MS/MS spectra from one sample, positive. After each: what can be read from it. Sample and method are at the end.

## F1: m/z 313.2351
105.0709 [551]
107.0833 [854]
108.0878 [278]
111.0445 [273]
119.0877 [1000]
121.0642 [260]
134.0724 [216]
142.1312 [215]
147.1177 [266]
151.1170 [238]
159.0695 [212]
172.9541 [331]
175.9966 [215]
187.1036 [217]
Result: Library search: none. No formula scored well. Low-mass fragments fit 111.0445 C6H7O2+. Observed at 33.3 min.

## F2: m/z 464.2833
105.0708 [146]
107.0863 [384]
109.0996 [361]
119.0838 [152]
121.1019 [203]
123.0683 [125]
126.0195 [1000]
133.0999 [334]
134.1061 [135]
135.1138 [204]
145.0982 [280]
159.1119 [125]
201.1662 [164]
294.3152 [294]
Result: C26H42NO4S+; most likely C26H41NO4S as [M+H]+. No structure assigned. Observed at 33.4 min.

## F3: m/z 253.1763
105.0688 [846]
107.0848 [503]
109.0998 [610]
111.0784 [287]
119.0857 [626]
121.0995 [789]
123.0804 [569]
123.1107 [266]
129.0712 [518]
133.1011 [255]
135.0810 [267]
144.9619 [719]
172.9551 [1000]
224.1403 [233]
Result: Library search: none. No formula scored well. Observed at 33.4 min.

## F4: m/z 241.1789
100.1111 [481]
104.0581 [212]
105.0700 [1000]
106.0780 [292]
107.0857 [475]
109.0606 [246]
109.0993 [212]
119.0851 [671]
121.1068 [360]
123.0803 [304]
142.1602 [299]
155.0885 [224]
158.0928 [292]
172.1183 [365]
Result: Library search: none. No formula scored well. Low-mass fragments fit 107.0857 C8H11+. Observed at 33.5 min.

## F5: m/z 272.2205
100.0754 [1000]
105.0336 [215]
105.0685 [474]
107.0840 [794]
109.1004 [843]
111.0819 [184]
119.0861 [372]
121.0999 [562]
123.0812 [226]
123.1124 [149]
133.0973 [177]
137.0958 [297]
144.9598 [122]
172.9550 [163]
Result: Ion formula probably C15H30NO3+. Observed at 33.6 min.
Assigned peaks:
- 100.0754 C5H10NO+
- 105.0336 C7H5O+
- 109.1004 C8H13+
- 119.0861 C9H11+
- 137.0958 C9H13O+

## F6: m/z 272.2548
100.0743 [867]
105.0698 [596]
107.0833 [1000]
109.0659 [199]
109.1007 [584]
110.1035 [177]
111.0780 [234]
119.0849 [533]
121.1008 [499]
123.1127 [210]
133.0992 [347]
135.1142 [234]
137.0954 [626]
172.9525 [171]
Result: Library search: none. No formula scored well. Observed at 33.6 min.

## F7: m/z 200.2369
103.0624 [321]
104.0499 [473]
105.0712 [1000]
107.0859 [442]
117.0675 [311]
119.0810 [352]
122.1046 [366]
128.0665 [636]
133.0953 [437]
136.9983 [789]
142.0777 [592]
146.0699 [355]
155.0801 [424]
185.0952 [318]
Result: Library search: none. No formula scored well. Observed at 33.7 min.

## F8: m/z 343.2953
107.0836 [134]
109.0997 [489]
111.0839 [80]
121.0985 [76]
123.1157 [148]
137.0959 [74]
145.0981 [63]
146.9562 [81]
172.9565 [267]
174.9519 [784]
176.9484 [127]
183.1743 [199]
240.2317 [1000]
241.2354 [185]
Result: Composition C19H39N2O3+; not identified further. Observed at 33.8 min.

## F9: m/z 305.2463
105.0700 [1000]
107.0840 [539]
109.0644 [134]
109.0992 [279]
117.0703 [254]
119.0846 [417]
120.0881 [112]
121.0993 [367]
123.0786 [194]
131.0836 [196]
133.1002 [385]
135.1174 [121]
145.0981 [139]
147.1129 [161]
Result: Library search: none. No formula scored well. Low-mass fragments fit 117.0703 C9H9+, 109.0644 C7H9O+, 105.0700 C8H9+. Observed at 33.8 min.

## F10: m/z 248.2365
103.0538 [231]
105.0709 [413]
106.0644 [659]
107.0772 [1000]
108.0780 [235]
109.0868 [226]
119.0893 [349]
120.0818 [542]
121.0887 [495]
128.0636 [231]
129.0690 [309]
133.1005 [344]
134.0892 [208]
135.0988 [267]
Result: Ion formula probably C17H30N+. A better scan would help confirm this. Much of the strong signal is not assigned to this ion. Observed at 33.8 min.

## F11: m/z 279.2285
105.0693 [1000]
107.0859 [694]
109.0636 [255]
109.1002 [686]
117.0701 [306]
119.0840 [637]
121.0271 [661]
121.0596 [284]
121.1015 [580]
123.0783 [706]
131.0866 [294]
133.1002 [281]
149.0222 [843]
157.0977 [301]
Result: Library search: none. No formula scored well. Observed at 33.9 min.

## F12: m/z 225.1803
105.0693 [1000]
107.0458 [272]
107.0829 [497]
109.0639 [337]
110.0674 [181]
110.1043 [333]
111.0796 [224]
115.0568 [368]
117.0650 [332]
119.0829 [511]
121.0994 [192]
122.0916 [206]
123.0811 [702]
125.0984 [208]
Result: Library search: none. No formula scored well. Observed at 33.9 min.

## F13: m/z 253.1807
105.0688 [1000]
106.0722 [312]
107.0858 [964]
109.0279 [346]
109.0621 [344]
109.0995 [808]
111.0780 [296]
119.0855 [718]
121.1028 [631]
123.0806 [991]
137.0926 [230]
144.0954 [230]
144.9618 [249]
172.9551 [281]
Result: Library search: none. No formula scored well. Low-mass fragments fit 119.0855 C9H11+, 107.0858 C8H11+. Observed at 34.0 min.

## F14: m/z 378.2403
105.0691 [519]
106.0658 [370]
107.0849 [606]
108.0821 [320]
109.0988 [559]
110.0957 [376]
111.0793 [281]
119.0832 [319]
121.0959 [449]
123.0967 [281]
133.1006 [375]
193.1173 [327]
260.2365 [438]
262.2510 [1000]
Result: Ion formula probably C18H37NO5P+. Observed at 34.0 min.

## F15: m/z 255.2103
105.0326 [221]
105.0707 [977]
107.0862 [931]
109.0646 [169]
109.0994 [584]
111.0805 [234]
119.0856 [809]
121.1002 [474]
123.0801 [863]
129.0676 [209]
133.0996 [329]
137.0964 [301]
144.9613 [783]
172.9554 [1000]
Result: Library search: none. No formula scored well. Low-mass fragments fit 119.0856 C9H11+. Observed at 34.0 min.

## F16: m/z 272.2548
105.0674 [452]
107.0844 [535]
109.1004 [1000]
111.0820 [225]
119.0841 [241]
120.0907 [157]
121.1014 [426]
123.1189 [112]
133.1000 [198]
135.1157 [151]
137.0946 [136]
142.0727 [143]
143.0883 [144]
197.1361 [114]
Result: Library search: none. No formula scored well. Observed at 34.1 min.

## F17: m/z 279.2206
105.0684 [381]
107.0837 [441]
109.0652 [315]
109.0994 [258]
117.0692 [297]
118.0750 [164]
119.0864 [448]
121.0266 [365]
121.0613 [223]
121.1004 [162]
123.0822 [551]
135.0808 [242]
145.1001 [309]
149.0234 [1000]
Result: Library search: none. No formula scored well. Observed at 34.2 min.

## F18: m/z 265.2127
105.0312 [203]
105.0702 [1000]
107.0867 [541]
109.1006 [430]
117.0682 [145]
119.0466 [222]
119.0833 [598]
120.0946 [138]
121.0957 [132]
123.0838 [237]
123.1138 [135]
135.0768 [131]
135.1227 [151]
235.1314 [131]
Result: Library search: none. No formula scored well. Observed at 34.2 min.

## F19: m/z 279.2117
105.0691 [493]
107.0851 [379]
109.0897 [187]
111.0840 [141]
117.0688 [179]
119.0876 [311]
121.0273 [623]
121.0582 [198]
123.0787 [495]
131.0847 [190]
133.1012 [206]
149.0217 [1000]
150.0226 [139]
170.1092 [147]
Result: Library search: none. No formula scored well. Low-mass fragments fit 133.1012 C10H13+, 107.0851 C8H11+. Observed at 34.2 min.

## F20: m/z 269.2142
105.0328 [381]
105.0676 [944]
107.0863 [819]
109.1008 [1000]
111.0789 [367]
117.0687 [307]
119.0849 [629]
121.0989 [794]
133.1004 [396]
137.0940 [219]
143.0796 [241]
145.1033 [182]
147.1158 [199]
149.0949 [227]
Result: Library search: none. No formula scored well. Observed at 34.3 min.

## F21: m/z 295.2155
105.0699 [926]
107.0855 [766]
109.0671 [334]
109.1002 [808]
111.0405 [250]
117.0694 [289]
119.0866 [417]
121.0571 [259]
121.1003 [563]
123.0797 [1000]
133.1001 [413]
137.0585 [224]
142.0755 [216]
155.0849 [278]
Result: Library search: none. No formula scored well. Low-mass fragments fit 155.0849 C12H11+, 117.0694 C9H9+, 107.0855 C8H11+, 105.0699 C8H9+. Observed at 34.4 min.

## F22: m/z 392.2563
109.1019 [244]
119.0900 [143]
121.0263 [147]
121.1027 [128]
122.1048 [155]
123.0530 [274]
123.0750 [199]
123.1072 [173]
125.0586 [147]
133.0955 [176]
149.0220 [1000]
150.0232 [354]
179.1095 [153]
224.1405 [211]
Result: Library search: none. No formula scored well. Observed at 34.4 min.

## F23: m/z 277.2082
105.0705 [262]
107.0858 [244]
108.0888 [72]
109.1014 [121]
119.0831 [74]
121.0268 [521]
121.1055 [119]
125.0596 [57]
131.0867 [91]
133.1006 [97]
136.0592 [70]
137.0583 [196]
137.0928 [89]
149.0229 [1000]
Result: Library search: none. No formula scored well. Observed at 34.8 min.

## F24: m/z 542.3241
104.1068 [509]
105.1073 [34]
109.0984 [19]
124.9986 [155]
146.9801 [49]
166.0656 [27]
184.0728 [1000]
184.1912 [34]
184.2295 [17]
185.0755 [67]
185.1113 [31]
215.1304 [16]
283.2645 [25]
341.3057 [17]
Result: Probably LPC 20:5, C28H48NO7P, as [M+H]+. Observed at 35.0 min.
Assigned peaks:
- 104.1068 C5H14NO+
- 184.0728 C5H15NO4P+

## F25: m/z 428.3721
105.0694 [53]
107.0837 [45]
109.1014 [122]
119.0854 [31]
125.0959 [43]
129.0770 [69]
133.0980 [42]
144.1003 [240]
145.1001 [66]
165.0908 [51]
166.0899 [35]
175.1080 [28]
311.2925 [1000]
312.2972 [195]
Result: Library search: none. No formula scored well. Low-mass fragments fit 109.1014 C8H13+, 105.0694 C8H9+. Observed at 35.1 min.

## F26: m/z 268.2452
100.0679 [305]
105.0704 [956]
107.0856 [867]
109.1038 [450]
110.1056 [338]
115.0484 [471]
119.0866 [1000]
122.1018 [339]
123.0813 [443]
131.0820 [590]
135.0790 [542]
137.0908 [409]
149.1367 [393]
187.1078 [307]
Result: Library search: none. No formula scored well. Observed at 35.1 min.

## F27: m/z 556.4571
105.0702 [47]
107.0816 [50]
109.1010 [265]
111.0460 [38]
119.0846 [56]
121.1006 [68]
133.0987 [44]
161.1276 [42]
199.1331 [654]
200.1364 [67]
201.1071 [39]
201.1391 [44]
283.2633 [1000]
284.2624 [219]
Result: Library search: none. Tentative formulas, best first: C32H62NO6+ 0.72. If C32H62NO6+: assigned ions: 283.2633 C18H35O2+, 199.1331 C11H19O3+, 121.1006 C9H13+, 119.0846 C9H11+, 109.1010 C8H13+, 105.0702 C8H9+. Observed at 35.1 min.

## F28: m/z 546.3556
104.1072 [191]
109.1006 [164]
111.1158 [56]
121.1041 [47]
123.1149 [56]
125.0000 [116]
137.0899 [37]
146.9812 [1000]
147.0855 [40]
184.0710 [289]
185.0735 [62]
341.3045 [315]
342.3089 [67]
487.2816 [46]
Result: Probably LPC 18:0, C26H54NO7P, as [M+Na]+. Observed at 35.2 min.
Assigned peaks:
- 104.1072 C5H14NO+
- 109.1006 C8H13+
- 146.9812 C2H5NaO4P+
- 341.3045 C21H41O3+

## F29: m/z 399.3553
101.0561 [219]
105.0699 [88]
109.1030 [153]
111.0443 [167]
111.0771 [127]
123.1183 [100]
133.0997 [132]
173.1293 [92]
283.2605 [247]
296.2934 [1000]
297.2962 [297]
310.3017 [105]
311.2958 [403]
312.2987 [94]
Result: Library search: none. No formula scored well. Low-mass fragments fit 111.0443 C6H7O2+, 105.0699 C8H9+. Observed at 35.7 min.

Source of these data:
Acquired on: 6530 QTOF/MS
Sample metadata: run type: blank
Dataset: sildenafil oral dosing in vivo data at rat, mouse
Accession: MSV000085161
